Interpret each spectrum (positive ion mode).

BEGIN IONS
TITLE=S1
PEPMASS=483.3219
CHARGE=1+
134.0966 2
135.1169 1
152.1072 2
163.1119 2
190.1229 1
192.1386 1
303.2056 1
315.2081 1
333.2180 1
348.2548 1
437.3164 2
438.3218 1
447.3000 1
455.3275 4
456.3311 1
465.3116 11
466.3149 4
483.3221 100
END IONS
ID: Best ion formula, uncertain: C29H43N2O4+. tR 10.4 min.
Annotated peaks: 134.0966: C9H12N+; 135.1169: C10H15+; 152.1072: C9H14NO+; 163.1119: C11H15O+; 190.1229: C12H16NO+; 192.1386: C12H18NO+; 303.2056: C18H27N2O2+; 333.2180: C19H29N2O3+; 437.3164: C28H41N2O2+; 447.3000: C29H39N2O2+; 455.3275: C28H43N2O3+; 465.3116: C29H41N2O3+; 483.3221: precursor

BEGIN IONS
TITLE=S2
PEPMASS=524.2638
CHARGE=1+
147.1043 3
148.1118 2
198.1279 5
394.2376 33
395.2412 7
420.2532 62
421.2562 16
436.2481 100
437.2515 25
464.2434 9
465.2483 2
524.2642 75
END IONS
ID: Best ion formula, uncertain: C30H38NO7+. tR 10.7 min.
Annotated peaks: 198.1279: C14H16N+; 394.2376: C25H32NO3+; 420.2532: C27H34NO3+; 436.2481: C27H34NO4+; 464.2434: C28H34NO5+; 524.2642: precursor

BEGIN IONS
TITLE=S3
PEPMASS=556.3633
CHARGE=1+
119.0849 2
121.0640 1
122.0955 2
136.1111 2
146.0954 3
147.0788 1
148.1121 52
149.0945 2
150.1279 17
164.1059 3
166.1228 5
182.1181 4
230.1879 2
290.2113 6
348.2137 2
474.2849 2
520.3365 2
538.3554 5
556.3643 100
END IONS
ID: Small ions: 166.1228 C10H16NO+, 150.1279 C10H16N+, 148.1121 C10H14N+. tR 9.4 min.

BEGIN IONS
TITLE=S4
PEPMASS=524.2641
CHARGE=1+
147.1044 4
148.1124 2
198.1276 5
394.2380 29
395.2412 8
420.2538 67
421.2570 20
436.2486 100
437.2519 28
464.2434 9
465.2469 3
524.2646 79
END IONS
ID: Best ion formula, uncertain: C30H38NO7+. tR 10.9 min.
Annotated peaks: 198.1276: C14H16N+; 394.2380: C25H32NO3+; 420.2538: C27H34NO3+; 436.2486: C27H34NO4+; 464.2434: C28H34NO5+; 524.2646: precursor

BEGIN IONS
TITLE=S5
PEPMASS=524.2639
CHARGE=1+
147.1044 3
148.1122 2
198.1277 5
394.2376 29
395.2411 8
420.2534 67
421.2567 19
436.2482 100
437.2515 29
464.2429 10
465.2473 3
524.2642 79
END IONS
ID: Best ion formula, uncertain: C30H38NO7+. tR 10.9 min.
Annotated peaks: 198.1277: C14H16N+; 394.2376: C25H32NO3+; 420.2534: C27H34NO3+; 436.2482: C27H34NO4+; 464.2429: C28H34NO5+; 524.2642: precursor

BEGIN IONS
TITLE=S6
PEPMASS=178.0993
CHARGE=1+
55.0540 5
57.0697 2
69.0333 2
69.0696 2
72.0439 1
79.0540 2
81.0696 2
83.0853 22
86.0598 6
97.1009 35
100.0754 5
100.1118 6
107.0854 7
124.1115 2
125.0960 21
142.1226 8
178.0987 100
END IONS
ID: Tentatively 8-chlorooctanamide, NC(=O)CCCCCCCCl (C8H16ClNO, [M+H]+). Class: Fatty Acyls. tR 9.9 min.
Annotated peaks: 55.0540: C4H7+; 57.0697: C4H9+; 69.0333: C4H5O+; 69.0696: C5H9+; 79.0540: C6H7+; 81.0696: C6H9+; 83.0853: C6H11+; 86.0598: C4H8NO+; 97.1009: C7H13+; 100.0754: C5H10NO+; 100.1118: C6H14N+; 124.1115: C8H14N+; 142.1226: C8H16NO+; 178.0987: precursor
Candidates for C8H16ClNO [M+H]+, with the chance of each: 8-chlorooctanamide, NC(=O)CCCCCCCCl, p=64%; not listed, p=36%

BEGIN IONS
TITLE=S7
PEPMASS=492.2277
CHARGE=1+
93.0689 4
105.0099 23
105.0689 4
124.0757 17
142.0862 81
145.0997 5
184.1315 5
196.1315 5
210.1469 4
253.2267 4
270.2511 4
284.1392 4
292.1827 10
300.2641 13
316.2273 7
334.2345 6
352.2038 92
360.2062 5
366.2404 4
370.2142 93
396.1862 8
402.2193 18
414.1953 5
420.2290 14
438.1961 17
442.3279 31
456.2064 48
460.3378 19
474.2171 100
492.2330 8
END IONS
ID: Mass differences fit H2O to 474.2171, 2 H2O to 456.2064, 3 H2O to 438.1961. Small ions: 142.0862 C7H12NO2+, 124.0757 C7H10NO+. tR 9.4 min.

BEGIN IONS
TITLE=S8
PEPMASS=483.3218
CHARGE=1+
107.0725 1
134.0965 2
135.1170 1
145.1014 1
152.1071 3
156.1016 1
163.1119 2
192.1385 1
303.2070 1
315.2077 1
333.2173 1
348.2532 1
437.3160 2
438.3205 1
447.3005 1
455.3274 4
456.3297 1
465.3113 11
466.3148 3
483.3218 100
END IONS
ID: Best ion formula, uncertain: C29H43N2O4+. tR 10.3 min.
Annotated peaks: 134.0965: C9H12N+; 135.1170: C10H15+; 145.1014: C11H13+; 152.1071: C9H14NO+; 156.1016: C8H14NO2+; 163.1119: C11H15O+; 192.1385: C12H18NO+; 303.2070: C18H27N2O2+; 315.2077: C19H27N2O2+; 333.2173: C19H29N2O3+; 348.2532: C21H34NO3+; 437.3160: C28H41N2O2+; 447.3005: C29H39N2O2+; 455.3274: C28H43N2O3+; 465.3113: C29H41N2O3+; 483.3218: precursor

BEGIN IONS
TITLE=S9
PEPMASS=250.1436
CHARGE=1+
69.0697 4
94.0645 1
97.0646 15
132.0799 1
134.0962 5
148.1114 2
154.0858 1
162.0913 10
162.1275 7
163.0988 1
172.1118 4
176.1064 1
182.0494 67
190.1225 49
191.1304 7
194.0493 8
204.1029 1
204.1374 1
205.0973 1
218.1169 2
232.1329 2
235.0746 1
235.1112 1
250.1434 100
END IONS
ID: Ion formula C14H20NO3+; adduct and structure open. tR 11.0 min.
Annotated peaks: 69.0697: C5H9+; 97.0646: C6H9O+; 134.0962: C9H12N+; 162.0913: C10H12NO+; 162.1275: C11H16N+; 172.1118: C12H14N+; 190.1225: C12H16NO+; 191.1304: C12H17NO+•; 250.1434: precursor

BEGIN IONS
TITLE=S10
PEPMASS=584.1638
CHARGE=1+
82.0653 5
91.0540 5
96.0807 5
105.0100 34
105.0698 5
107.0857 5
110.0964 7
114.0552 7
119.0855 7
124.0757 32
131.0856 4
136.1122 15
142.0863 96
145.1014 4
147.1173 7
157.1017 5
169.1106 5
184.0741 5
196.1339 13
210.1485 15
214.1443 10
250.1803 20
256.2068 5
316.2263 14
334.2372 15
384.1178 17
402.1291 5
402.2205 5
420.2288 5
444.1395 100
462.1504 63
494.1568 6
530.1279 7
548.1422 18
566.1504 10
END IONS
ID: Mass differences fit 2 H2O to 548.1422. Small ions: 157.1017 C12H13+, 147.1173 C11H15+, 142.0863 C7H12NO2+, 136.1122 C9H14N+, 124.0757 C7H10NO+, 119.0855 C9H11+, 114.0552 C5H8NO2+, 110.0964 C7H12N+, 107.0857 C8H11+, 82.0653 C5H8N+. tR 10.6 min.

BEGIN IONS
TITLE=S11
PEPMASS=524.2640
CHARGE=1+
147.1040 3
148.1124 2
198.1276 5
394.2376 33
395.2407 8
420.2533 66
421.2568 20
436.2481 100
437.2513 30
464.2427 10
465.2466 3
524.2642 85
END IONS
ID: Best ion formula, uncertain: C30H38NO7+. tR 10.8 min.
Annotated peaks: 198.1276: C14H16N+; 394.2376: C25H32NO3+; 420.2533: C27H34NO3+; 436.2481: C27H34NO4+; 464.2427: C28H34NO5+; 524.2642: precursor

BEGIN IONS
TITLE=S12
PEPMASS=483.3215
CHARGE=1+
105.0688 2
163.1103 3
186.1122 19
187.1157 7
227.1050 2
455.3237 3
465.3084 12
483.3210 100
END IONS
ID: Ion formula C29H43N2O4+; adduct and structure open. A better scan would help confirm this. tR 10.7 min.
Annotated peaks: 105.0688: C8H9+; 186.1122: C9H16NO3+; 465.3084: C29H41N2O3+; 483.3210: precursor

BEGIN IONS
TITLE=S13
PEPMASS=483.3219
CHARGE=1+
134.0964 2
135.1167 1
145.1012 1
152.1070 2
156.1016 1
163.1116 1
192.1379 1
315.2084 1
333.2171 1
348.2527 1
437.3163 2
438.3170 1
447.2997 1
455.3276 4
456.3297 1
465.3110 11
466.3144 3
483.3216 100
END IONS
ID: Best ion formula, uncertain: C29H43N2O4+. tR 10.4 min.
Annotated peaks: 134.0964: C9H12N+; 135.1167: C10H15+; 145.1012: C11H13+; 152.1070: C9H14NO+; 156.1016: C8H14NO2+; 163.1116: C11H15O+; 192.1379: C12H18NO+; 333.2171: C19H29N2O3+; 348.2527: C21H34NO3+; 437.3163: C28H41N2O2+; 447.2997: C29H39N2O2+; 455.3276: C28H43N2O3+; 465.3110: C29H41N2O3+; 483.3216: precursor

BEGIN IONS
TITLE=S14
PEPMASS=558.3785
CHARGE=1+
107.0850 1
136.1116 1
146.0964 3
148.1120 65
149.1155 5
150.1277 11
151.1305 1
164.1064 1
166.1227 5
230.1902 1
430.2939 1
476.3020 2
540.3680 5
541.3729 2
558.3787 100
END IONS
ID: Best ion formula, uncertain: C33H52NO6+. Another ion of the same compound would help confirm this. tR 10.0 min.
Annotated peaks: 146.0964: C10H12N+; 148.1120: C10H14N+; 150.1277: C10H16N+; 166.1227: C10H16NO+; 540.3680: C33H50NO5+; 558.3787: precursor

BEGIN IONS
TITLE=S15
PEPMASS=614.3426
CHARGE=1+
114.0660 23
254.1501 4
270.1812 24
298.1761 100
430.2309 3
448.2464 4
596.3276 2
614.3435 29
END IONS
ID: Small ions: 114.0660 C4H8N3O+. Ranked ion formulas (unconfirmed): C33H48N3O8+, score 0.28. tR 9.3 min.

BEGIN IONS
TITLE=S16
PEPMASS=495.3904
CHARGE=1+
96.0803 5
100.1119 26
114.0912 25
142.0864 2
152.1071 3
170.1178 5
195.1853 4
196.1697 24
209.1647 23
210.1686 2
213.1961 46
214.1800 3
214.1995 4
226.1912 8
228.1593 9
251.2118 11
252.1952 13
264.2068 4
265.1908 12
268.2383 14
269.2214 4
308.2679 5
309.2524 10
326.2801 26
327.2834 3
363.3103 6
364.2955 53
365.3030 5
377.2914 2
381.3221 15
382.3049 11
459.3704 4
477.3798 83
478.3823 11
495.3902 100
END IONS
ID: C27H51N4O4+; most likely C27H50N4O4 as [M+H]+. No structure assigned. tR 9.3 min.
Annotated peaks: 96.0803: C6H10N+; 100.1119: C6H14N+; 114.0912: C6H12NO+; 170.1178: C9H16NO2+; 195.1853: C12H23N2+; 196.1697: C12H22NO+; 209.1647: C12H21N2O+; 213.1961: C12H25N2O+; 226.1912: C12H24N3O+; 228.1593: C12H22NO3+; 251.2118: C15H27N2O+; 252.1952: C15H26NO2+; 264.2068: C15H26N3O+; 265.1908: C15H25N2O2+; 268.2383: C15H30N3O+; 269.2214: C15H29N2O2+; 308.2679: C18H34N3O+; 309.2524: C18H33N2O2+; 326.2801: C18H36N3O2+; 363.3103: C21H39N4O+; 364.2955: C21H38N3O2+; 381.3221: C21H41N4O2+; 382.3049: C21H40N3O3+; 459.3704: C27H47N4O2+; 477.3798: C27H49N4O3+; 495.3902: precursor

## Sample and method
Source given for the study: environmental samples
Acquired on: Q Exactive
Preparation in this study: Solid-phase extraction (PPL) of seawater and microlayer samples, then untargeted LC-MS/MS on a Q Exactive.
This injection: material: dissolved organic matter; setting: seaspray mesocosm; extract: solid-phase extraction (PPL)
Dataset: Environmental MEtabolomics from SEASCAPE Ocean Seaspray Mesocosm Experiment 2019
Keywords: Environmental Metabolomics, Seaspray Aerosol, DOM, Dissolved Organic Matter, Exometabolome
